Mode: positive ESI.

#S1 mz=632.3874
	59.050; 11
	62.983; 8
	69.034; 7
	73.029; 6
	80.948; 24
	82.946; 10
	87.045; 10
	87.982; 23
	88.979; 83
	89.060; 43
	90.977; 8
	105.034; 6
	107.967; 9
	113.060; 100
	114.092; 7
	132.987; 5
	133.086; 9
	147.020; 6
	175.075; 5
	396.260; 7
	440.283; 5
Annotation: [M+NH4]+ of C28H54O14; best candidate, uncertain: C=C(C)C(=O)OCCOCCOCCOCCOCCOCCOCCOCCOCCOCCOCCOCCO. This scan alone may not settle the call. (p = 0.55). Retention 2.5 min.
Possible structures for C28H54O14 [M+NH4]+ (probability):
  C=C(C)C(=O)OCCOCCOCCOCCOCCOCCOCCOCCOCCOCCOCCOCCO (55%)
  none of these (45%)
Fragment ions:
  59.050 = C3H7O+
  69.034 = C4H5O+
  73.029 = C3H5O2+
  87.045 = C4H7O2+
  89.060 = C4H9O2+
  105.034 = C7H5O+
  113.060 = C6H9O2+
  175.075 = C11H11O2+
  396.260 = C18H38NO8+
  440.283 = C20H42NO9+

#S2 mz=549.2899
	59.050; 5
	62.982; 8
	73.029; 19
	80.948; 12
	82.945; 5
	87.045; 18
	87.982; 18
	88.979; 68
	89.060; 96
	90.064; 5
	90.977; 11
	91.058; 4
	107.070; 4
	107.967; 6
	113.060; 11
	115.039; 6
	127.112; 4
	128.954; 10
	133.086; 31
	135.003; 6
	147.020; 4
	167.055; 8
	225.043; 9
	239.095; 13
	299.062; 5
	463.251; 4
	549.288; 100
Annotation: Tentative composition C24H46NaO12+. This ion alone may not settle the call. (p = 0.73). Retention 2.5 min.
Fragment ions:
  59.050 = C3H7O+
  73.029 = C3H5O2+
  87.045 = C4H7O2+
  89.060 = C4H9O2+
  107.070 = C4H11O3+
  113.060 = C6H9O2+
  127.112 = C8H15O+
  167.055 = C5H11O6+
  225.043 = C10H9O6+
  239.095 = C12H15O5+
  549.288 = precursor

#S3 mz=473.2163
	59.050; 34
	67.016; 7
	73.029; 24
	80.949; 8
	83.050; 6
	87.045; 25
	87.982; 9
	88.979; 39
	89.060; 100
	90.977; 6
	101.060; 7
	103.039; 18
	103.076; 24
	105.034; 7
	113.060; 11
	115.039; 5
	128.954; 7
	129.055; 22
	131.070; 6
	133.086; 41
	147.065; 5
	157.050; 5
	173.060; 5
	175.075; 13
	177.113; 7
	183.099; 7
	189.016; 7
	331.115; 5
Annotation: Fragments with one fitting formula: 89.060 C4H9O2+, 87.045 C4H7O2+, 73.029 C3H5O2+, 59.050 C3H7O+. Often a marker: 89.060 (polyethylene glycol unit); isomers are possible. No formula scored well. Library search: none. Retention 2.5 min.

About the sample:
Organism or sample type: Theonella swinhoei
Acquired on: Q Exactive
Strain: yellow chemotype
Title: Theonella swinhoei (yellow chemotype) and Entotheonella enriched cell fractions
